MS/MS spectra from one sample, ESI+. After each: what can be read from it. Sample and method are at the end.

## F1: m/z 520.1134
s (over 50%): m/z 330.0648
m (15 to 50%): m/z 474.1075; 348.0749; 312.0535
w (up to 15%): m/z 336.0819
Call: Losses from the precursor: CH2O2 to 474.1075. Tentative formulas, best first: C25H24NNaO8P+ (91% of fragment height). Retention 3.9 min.

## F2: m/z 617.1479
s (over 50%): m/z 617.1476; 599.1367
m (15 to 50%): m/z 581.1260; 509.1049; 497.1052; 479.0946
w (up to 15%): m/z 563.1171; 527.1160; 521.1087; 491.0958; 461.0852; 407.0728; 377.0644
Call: Losses from the precursor: H2O to 599.1367, 2 H2O to 581.1260, 3 H2O to 563.1171. [M+Na]+ of C27H30O15, probably Vicenin 2, O=c1cc(-c2ccc(O)cc2)oc2c(C3OC(CO)C(O)C(O)C3O)c(O)c(C3OC(CO)C(O)C(O)C3O)c(O)c12. Class: Flavonoids. Retention 3.9 min.
Ranked candidates for C27H30O15 [M+Na]+: Vicenin 2, O=c1cc(-c2ccc(O)cc2)oc2c(C3OC(CO)C(O)C(O)C3O)c(O)c(C3OC(CO)C(O)C(O)C3O)c(O)c12, p=0.83; O=c1c(-c2ccc(O)cc2)coc2c(C3OC(CO)C(O)C(O)C3O)c(O)c(C3OC(CO)C(O)C(O)C3O)c(O)c12, p=0.04; other, p=0.13

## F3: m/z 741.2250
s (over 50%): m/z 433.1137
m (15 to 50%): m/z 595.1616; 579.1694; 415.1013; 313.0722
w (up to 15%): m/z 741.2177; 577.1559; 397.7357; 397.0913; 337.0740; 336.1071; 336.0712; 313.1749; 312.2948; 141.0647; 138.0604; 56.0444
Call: Fragments: 579.1694 C27H31O14+, 433.1137 C21H21O10+, 415.1013 C21H19O9+, 313.0722 C17H13O6+. [M+H]+ of C33H40O19; a weak lead is CC1OC(OC2C(c3c(O)cc(OC4OC(CO)C(O)C(O)C4O)c4c(=O)cc(-c5ccc(O)cc5)oc34)OC(CO)C(O)C2O)C(O)C(O)C1O or something close to it. Class: Flavonoids. Retention 3.8 min.

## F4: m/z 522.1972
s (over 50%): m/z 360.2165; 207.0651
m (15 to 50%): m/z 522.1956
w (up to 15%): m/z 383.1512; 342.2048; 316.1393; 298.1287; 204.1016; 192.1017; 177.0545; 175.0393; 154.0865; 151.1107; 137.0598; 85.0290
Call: Tentative composition C25H32NO11+. This ion alone may not settle the call. Retention 3.9 min.

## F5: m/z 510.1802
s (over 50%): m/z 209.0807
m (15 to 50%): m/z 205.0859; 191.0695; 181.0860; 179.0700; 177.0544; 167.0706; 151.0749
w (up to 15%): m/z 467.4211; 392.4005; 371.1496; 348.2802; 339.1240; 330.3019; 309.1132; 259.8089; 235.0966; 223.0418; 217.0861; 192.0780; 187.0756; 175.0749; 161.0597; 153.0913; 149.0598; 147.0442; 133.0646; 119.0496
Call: Tentative composition C24H32NO9S+. Retention 4.1 min.

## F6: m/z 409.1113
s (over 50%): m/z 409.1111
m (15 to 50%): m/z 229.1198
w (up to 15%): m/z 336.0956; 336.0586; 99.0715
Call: [M+Na]+ of C17H22O10; a weak lead is O=C(O)CC(=O)OCC1OC(OCCc2ccc(O)cc2)C(O)C(O)C1O or something close to it. This scan alone may not settle the call. Retention 4.1 min.
Ranked candidates for C17H22O10 [M+Na]+: O=C(O)CC(=O)OCC1OC(OCCc2ccc(O)cc2)C(O)C(O)C1O, p=0.40; O=C(O)CC(=O)OCC1OC(Oc2ccc(CCO)cc2)C(O)C(O)C1O (in silico), p=0.04; other, p=0.56

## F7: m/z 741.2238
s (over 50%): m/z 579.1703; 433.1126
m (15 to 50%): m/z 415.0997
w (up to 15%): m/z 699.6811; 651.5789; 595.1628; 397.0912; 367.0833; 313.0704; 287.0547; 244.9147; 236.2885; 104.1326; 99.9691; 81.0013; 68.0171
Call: Losses from the precursor: C6H10O5 to 579.1703. Likely CC1OC(OC2C(c3c(O)cc(OC4OC(CO)C(O)C(O)C4O)c4c(=O)cc(-c5ccc(O)cc5)oc34)OC(CO)C(O)C2O)C(O)C(O)C1O or a close isomer (C33H40O19, [M+H]+). Retention 4.2 min.

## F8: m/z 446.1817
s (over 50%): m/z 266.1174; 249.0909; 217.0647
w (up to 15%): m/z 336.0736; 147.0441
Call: Losses from the precursor: C6H12O6 to 266.1174. Ion C23H28NO8+, likely [M+H]+ of C23H27NO8; structure open. Class: Aporphines. Retention 4.1 min.

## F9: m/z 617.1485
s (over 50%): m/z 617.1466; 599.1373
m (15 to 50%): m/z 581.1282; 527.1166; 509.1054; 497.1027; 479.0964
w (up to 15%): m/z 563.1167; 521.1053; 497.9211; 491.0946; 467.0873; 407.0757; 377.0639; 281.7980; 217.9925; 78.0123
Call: Losses from the precursor: H2O to 599.1373, 2 H2O to 581.1282, 3 H2O to 563.1167. [M+Na]+ of C27H30O15, probably Vicenin 2, O=c1cc(-c2ccc(O)cc2)oc2c(C3OC(CO)C(O)C(O)C3O)c(O)c(C3OC(CO)C(O)C(O)C3O)c(O)c12. Class: Flavonoids. Retention 3.9 min.
Ranked candidates for C27H30O15 [M+Na]+: Vicenin 2, O=c1cc(-c2ccc(O)cc2)oc2c(C3OC(CO)C(O)C(O)C3O)c(O)c(C3OC(CO)C(O)C(O)C3O)c(O)c12, p=0.83; O=c1c(-c2ccc(O)cc2)coc2c(C3OC(CO)C(O)C(O)C3O)c(O)c(C3OC(CO)C(O)C(O)C3O)c(O)c12, p=0.04; other, p=0.13

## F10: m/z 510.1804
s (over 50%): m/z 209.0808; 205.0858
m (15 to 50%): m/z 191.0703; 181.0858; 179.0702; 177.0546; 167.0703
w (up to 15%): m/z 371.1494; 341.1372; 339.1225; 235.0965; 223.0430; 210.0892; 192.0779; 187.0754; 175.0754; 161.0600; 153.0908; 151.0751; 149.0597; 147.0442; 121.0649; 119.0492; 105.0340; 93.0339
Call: Assigned ions: 209.0808 C11H13O4+, 205.0858 C12H13O3+, 181.0858 C10H13O3+, 179.0702 C10H11O3+, 177.0546 C10H9O3+, 167.0703 C9H11O3+. Tentative composition C24H32NO9S+. Retention 4.1 min.

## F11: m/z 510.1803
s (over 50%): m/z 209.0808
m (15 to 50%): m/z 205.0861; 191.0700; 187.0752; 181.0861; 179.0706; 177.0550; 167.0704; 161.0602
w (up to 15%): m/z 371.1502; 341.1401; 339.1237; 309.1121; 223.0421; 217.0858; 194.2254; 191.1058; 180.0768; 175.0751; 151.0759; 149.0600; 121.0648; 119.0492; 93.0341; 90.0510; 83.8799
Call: Assigned ions: 209.0808 C11H13O4+, 205.0861 C12H13O3+, 191.0700 C11H11O3+, 187.0752 C12H11O2+, 167.0704 C9H11O3+, 161.0602 C10H9O2+. Tentative composition C24H32NO9S+. Retention 4.1 min.

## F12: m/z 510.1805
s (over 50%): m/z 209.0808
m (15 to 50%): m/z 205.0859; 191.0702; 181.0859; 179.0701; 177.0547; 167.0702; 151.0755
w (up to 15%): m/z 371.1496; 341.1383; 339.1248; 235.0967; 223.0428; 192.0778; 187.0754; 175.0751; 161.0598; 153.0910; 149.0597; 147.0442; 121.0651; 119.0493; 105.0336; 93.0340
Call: Tentative composition C24H32NO9S+. Retention 4.1 min.

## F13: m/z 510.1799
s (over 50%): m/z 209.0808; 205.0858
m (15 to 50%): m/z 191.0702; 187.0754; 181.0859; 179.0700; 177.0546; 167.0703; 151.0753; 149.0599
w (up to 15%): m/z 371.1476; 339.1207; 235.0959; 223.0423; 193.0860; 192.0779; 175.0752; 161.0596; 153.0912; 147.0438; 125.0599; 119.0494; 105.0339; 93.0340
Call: Tentative composition C24H32NO9S+. Retention 4.1 min.

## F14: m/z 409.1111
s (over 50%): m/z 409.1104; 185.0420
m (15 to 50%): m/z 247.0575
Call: Losses from the precursor: C6H10O5 to 247.0575. [M+Na]+ of C17H22O10; a weak lead is Sinapic acid O-glucoside, COc1cc(C=CC(=O)O)cc(OC)c1OC1OC(CO)C(O)C(O)C1O or something close to it. Retention 4.0 min.

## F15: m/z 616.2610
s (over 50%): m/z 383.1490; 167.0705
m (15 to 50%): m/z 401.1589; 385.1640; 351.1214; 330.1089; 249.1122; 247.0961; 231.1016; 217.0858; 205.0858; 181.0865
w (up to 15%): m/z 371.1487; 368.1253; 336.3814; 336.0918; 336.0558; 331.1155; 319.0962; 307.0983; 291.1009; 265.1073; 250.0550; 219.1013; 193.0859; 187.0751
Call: Assigned ions: 217.0858 C13H13O3+, 167.0705 C9H11O3+. Ion C28H42NO14+, likely [M+NH4]+ of C28H38O14; structure open. Retention 4.1 min.

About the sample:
Source: Piper nigrum
Instrument: Orbitrap Fusion
Study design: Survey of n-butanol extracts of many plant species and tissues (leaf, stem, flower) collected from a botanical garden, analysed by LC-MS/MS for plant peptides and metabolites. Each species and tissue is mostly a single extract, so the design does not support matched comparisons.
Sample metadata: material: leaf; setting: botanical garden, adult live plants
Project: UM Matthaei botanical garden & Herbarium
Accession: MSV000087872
